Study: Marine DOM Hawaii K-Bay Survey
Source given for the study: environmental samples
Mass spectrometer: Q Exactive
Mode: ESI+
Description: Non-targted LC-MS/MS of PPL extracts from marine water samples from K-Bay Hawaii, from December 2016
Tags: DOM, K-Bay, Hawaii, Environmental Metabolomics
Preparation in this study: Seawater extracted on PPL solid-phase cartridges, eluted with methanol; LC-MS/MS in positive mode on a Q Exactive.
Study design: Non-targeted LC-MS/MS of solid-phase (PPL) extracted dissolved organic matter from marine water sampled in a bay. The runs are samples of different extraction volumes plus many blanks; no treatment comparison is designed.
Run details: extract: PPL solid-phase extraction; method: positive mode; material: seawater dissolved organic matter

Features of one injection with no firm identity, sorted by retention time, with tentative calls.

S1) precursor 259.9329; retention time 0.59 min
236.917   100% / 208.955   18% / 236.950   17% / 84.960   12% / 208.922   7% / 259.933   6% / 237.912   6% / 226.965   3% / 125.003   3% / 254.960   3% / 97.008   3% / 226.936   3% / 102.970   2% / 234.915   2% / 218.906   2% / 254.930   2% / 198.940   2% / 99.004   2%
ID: Likely inorganic or metal-containing ion. Confidence 0.80.

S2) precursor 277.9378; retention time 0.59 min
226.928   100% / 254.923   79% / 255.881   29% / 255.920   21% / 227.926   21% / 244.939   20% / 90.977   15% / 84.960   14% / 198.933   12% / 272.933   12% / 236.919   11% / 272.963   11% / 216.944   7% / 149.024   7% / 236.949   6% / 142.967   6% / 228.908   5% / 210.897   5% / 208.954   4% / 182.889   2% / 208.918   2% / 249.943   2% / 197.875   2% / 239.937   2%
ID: Likely inorganic or metal-containing ion. Confidence 0.80.

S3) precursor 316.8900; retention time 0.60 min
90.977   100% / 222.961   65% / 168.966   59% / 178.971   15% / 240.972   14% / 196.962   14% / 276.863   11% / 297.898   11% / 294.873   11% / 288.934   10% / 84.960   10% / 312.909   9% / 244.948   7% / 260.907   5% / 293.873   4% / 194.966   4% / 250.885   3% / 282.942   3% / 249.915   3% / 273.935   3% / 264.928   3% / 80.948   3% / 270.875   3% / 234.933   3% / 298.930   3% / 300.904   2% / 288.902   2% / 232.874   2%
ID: Likely inorganic or metal-containing ion. Confidence 0.65.

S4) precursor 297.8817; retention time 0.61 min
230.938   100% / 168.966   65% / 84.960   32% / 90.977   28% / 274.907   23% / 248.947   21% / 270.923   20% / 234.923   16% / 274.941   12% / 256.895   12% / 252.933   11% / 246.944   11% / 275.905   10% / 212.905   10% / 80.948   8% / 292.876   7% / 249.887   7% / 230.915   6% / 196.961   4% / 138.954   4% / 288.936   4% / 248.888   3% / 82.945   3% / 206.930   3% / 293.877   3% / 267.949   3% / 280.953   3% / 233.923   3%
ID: Likely inorganic or metal-containing ion. Confidence 0.80.

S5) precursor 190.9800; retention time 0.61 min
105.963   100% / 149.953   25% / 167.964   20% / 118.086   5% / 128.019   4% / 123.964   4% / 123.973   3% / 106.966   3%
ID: Likely inorganic or metal-containing ion. Confidence 0.80.

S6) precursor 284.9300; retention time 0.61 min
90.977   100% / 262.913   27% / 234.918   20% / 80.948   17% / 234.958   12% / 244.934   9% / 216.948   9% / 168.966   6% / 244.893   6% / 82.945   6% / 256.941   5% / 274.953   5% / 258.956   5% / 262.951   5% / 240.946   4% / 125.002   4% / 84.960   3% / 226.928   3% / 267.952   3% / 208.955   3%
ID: Likely inorganic or metal-containing ion. Confidence 0.80.

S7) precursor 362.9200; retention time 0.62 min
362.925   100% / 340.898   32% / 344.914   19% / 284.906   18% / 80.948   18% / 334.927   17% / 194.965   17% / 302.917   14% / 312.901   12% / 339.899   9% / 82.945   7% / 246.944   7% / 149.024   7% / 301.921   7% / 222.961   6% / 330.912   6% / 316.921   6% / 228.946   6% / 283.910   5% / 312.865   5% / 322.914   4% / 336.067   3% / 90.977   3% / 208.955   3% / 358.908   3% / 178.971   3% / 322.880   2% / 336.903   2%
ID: Likely inorganic or metal-containing ion. Confidence 0.65.

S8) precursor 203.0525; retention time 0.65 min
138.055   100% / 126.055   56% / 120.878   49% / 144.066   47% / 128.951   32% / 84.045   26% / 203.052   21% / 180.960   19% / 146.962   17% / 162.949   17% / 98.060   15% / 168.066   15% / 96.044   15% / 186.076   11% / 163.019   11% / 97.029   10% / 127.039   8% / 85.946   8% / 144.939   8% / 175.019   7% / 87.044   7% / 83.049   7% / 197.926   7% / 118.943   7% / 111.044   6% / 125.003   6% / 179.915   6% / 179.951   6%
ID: Best ion formula, uncertain: C6H12NaO6+. The call may need more than this one scan. Some main peaks are unassigned, so the spectrum may be mixed.
